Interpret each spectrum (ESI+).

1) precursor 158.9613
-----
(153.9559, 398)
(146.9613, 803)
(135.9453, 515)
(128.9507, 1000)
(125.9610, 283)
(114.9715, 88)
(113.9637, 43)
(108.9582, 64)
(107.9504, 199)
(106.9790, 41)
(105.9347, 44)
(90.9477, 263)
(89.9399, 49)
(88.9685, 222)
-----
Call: Likely inorganic or metal-containing ion. Confidence 0.80. tR 360 s.

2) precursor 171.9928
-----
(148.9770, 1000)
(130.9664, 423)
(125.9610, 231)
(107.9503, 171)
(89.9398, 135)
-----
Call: Likely inorganic or metal-containing ion. Confidence 0.80. tR 360 s.

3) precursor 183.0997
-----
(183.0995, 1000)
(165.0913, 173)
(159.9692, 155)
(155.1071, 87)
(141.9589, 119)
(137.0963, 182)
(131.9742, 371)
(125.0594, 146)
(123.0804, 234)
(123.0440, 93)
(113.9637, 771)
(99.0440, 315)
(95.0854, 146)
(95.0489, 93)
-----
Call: Tentative composition C6H11N6O+. A better scan would help confirm this. tR 362 s.

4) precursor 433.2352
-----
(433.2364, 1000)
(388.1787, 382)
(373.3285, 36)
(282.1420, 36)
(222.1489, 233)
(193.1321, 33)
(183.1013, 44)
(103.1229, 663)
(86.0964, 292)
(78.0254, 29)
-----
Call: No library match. Formula: undetermined. Precursor loses C2H7N to 388.1787. By mass alone: 103.1229 C5H15N2+, 86.0964 C5H12N+. tR 365 s.

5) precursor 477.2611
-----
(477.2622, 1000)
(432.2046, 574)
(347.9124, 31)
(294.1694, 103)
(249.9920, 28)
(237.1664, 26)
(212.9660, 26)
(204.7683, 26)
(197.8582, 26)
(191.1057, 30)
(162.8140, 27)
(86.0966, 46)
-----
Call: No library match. Formula: undetermined. Precursor loses C2H7N to 432.2046. By mass alone: 86.0966 C5H12N+. tR 366 s.

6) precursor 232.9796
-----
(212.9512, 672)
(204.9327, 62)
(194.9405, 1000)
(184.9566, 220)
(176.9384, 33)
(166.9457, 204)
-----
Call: Likely inorganic or metal-containing ion. Confidence 0.80. tR 368 s.

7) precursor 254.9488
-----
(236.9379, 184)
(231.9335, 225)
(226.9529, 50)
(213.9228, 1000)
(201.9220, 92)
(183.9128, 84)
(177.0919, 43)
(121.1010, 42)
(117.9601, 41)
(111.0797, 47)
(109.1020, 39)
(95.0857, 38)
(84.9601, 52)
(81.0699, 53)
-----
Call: Likely inorganic or metal-containing ion. Confidence 0.80. tR 369 s.

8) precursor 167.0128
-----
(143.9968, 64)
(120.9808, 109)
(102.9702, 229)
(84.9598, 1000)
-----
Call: Likely inorganic or metal-containing ion. Confidence 0.80. tR 370 s.

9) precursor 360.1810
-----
(336.8948, 74)
(308.9001, 71)
(276.8467, 48)
(204.9834, 49)
(163.0753, 1000) [C10H11O2+ (C10H15NO3 lost)]
(149.0600, 181) [C9H9O2+]
(133.0856, 63)
(131.0700, 238) [C6H11O3+]
(113.0594, 59) [C6H9O2+]
(105.0335, 397) [C7H5O+]
(95.0490, 72) [C6H7O+]
(91.9270, 51)
(89.0599, 46)
(87.0441, 882) [C4H7O2+]
-----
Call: Tentative composition C20H26NO5+. Confidence 0.86. tR 370 s.

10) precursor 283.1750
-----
(283.1760, 48) [C12H27O7+ (precursor)]
(177.1120, 91) [C8H17O4+ (*CCOCCOCCOCCO)]
(133.0860, 480) [C6H13O3+ (*CCOCCOCCO)]
(89.0597, 1000) [C4H9O2+ (*CCOCCO)]
-----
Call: [M+H]+ of C12H26O7, probably Hexaethylene glycol, OCCOCCOCCOCCOCCOCCO. Likely class: Organooxygen compounds. Confidence 0.83. tR 372 s.
Structure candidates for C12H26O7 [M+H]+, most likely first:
Hexaethylene glycol, OCCOCCOCCOCCOCCOCCO: 0.83
something else: 0.17

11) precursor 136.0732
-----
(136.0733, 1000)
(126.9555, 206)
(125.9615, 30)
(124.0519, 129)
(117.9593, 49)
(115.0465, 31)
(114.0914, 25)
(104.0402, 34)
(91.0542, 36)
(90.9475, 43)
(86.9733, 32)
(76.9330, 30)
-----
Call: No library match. Formula: undetermined. tR 378 s.

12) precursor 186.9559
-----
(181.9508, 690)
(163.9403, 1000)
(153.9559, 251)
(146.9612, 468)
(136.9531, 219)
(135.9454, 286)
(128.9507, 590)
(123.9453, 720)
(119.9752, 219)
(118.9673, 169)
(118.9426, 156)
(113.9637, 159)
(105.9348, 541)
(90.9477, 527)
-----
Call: Likely inorganic or metal-containing ion. Confidence 0.80. tR 379 s.

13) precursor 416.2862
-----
(416.2871, 77) [C18H42NO9+ (precursor)]
(371.2278, 583) [C16H35O9+ (C2H7N lost)]
(327.2043, 46)
(297.2215, 36)
(295.8902, 39)
(283.1727, 42)
(231.9986, 46)
(221.1395, 50) [C10H21O5+ (C8H21NO4 lost)]
(177.1118, 292) [C8H17O4+]
(140.0689, 38)
(133.0858, 792) [C6H13O3+]
(89.0597, 1000) [C4H9O2+]
(87.0440, 38)
(76.0395, 35)
-----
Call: C18H42NO9+; most likely C18H38O9 as [M+NH4]+. No structure assigned. Likely class: Organooxygen compounds. Confidence 0.83. tR 382 s.
Structure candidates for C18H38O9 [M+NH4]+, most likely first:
3,6,9,12,15,18,21,24-octaoxahexacosan-1-ol, CCOCCOCCOCCOCCOCCOCCOCCOCCO: 0.41
something else: 0.59

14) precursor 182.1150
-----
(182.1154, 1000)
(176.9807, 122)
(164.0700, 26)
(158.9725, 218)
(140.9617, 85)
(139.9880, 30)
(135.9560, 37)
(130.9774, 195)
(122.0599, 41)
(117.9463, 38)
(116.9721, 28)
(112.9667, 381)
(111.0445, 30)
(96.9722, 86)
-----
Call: Composition C8H17NNaO2+; not identified further. Another ion of the same compound would help confirm this. tR 392 s.

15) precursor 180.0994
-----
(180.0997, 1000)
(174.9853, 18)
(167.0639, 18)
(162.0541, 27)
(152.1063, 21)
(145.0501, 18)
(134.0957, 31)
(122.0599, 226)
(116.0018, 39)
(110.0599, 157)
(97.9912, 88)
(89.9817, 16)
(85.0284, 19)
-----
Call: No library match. Formula: undetermined. By mass alone: 134.0957 C9H12N+, 85.0284 C4H5O2+. tR 394 s.

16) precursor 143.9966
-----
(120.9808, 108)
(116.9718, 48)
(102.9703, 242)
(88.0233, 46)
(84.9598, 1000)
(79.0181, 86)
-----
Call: Reads as calcium adduct ion (CaC3H6NO3+). Confidence 0.58. tR 394 s.

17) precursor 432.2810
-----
(415.2539, 187) [C18H39O10+ (NH3 lost)]
(221.1384, 37)
(177.1122, 207) [C8H17O4+ (*CCOCCOCCOCCO)]
(137.0711, 35)
(133.0859, 711) [C6H13O3+ (*CCOCCOCCO)]
(89.0598, 1000) [C4H9O2+ (*CCOCCO)]
(87.0442, 51) [C4H7O2+]
-----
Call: [M+NH4]+ of C18H38O10, probably Nonaethylene glycol, OCCOCCOCCOCCOCCOCCOCCOCCOCCO. Confidence 0.88. tR 396 s.
Structure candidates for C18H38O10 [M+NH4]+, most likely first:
Nonaethylene glycol, OCCOCCOCCOCCOCCOCCOCCOCCOCCO: 0.88
something else: 0.12

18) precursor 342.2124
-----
(297.1534, 1000) [C12H25O8+ (C2H7N lost)]
(279.1424, 80) [C12H23O7+ (C2H9NO lost)]
(269.1577, 179)
(191.0926, 51)
(177.1122, 191) [C8H17O4+ (C6H15NO4 lost)]
(175.0965, 213) [C8H15O4+ (C6H17NO4 lost)]
(163.0965, 82) [C7H15O4+ (C7H17NO4 lost)]
(147.0652, 60) [C6H11O4+ (C8H21NO4 lost)]
(133.0859, 441) [C6H13O3+]
(131.0702, 223) [C6H11O3+]
(103.0758, 59) [C5H11O2+]
(103.0389, 869) [C4H7O3+]
(89.0596, 623) [C4H9O2+]
(87.0441, 450) [C4H7O2+]
-----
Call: [M+NH4]+ of C14H28O8; a weak lead is CCOC(=O)COCCOCCOCCOCCOCCO or something close to it. Confidence 0.51. tR 398 s.
Structure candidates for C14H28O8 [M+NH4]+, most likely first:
CCOC(=O)COCCOCCOCCOCCOCCO: 0.42
something else: 0.58

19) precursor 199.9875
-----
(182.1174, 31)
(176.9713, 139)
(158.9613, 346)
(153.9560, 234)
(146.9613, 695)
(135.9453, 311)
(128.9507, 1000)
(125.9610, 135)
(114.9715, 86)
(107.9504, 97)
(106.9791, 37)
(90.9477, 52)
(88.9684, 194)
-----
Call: Likely inorganic or metal-containing ion. Confidence 0.80. tR 399 s.

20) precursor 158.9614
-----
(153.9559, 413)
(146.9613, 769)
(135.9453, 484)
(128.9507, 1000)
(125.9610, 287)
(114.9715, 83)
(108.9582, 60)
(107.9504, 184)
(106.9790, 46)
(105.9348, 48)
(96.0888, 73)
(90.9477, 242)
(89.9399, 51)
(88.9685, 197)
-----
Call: Likely inorganic or metal-containing ion. Confidence 0.80. tR 399 s.

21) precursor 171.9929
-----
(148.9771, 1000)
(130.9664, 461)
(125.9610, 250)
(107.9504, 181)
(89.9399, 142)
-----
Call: Likely inorganic or metal-containing ion. Confidence 0.80. tR 399 s.

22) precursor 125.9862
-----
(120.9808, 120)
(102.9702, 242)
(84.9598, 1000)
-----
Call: Reads as calcium adduct ion (CaC3H4NO2+). Confidence 0.65. tR 399 s.

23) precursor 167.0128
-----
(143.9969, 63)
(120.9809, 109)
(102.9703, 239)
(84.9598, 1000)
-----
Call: Likely inorganic or metal-containing ion. Confidence 0.80. tR 402 s.

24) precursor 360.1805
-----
(360.1823, 71) [C20H26NO5+ (precursor)]
(343.1887, 60)
(336.8932, 97)
(335.2945, 59)
(308.8993, 92)
(163.0753, 1000) [C10H11O2+ (C10H15NO3 lost)]
(149.0594, 104) [C9H9O2+]
(105.0334, 550) [C7H5O+]
(103.0389, 106) [C4H7O3+]
(89.0599, 98)
-----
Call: [M+NH4]+ of C20H22O5; a weak lead is Di(propylene glycol) dibenzoate, CC(COCC(C)OC(=O)c1ccccc1)OC(=O)c1ccccc1 or something close to it. Confidence 0.66. tR 406 s.
Structure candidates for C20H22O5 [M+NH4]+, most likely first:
Di(propylene glycol) dibenzoate, CC(COCC(C)OC(=O)c1ccccc1)OC(=O)c1ccccc1: 0.36
2-(2-benzoyloxypropoxy)propyl benzoate, CC(COC(=O)c1ccccc1)OCC(C)OC(=O)c1ccccc1: 0.16
2-(1-benzoyloxypropan-2-yloxy)propyl benzoate, CC(COC(=O)c1ccccc1)OC(C)COC(=O)c1ccccc1: 0.10
3-(3-benzoyloxypropoxy)propyl benzoate, O=C(OCCCOCCCOC(=O)c1ccccc1)c1ccccc1: 0.08
something else: 0.30

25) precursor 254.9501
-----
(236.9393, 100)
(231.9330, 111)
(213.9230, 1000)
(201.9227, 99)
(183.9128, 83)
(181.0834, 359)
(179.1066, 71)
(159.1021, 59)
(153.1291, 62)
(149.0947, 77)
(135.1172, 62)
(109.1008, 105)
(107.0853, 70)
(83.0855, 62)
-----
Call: Likely inorganic or metal-containing ion. A better scan would help confirm this. Confidence 0.76. tR 414 s.

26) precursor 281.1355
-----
(281.1350, 1000) [C13H22NaO5+ (precursor)]
(235.0489, 44)
(223.0944, 415) [C10H16NaO4+ (C3H6O lost)]
(217.0380, 182)
(199.0275, 45)
(181.0840, 29) [C8H14NaO3+ (C5H8O2 lost)]
(165.0521, 35) [C7H10NaO3+ (C6H12O2 lost)]
(125.0204, 29) [C4H6NaO3+ (C9H16O2 lost)]
(123.0416, 156) [C5H8NaO2+ (C8H14O3 lost)]
(119.0848, 24) [C9H11+ (C4H11NaO5 lost)]
(102.0547, 90)
(99.0434, 24) [C5H7O2+ (C8H15NaO3 lost)]
(89.0598, 26) [C4H9O2+ (C9H13NaO3 lost)]
(84.9593, 26)
-----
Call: Tentative composition C13H22NaO5+. Confidence 0.61. tR 414 s.

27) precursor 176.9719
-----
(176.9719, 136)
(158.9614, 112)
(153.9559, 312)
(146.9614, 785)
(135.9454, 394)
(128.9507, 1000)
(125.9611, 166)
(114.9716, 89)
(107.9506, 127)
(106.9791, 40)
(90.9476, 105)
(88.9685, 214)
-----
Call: Likely inorganic or metal-containing ion. Confidence 0.80. tR 415 s.

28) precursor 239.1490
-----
(239.1469, 61) [C10H23O6+ (precursor)]
(221.1152, 81)
(202.0854, 48)
(181.0839, 324)
(179.1071, 66)
(163.0741, 54)
(133.0859, 342) [C6H13O3+ (*CCOCCOCCO)]
(109.1010, 69) [C8H13+ (C2H10O6 lost)]
(95.0855, 157) [C7H11+ (C3H12O6 lost)]
(90.9764, 48)
(89.0598, 1000) [C4H9O2+ (*CCOCCO)]
(87.0082, 43) [C3H3O3+ (C7H20O3 lost)]
-----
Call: [M+H]+ of C10H22O6, probably pentaethylene glycol, OCCOCCOCCOCCOCCO. A better scan would help confirm this. Confidence 0.81. tR 417 s.
Structure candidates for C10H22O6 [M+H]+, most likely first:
pentaethylene glycol, OCCOCCOCCOCCOCCO: 0.81
something else: 0.19

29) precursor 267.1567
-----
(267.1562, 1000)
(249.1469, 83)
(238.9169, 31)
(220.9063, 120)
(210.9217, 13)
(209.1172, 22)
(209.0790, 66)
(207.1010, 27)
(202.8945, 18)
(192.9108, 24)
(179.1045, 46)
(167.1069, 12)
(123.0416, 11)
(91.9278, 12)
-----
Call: C13H24NaO4+; most likely C13H24O4 as [M+Na]+. No structure assigned. tR 417 s.
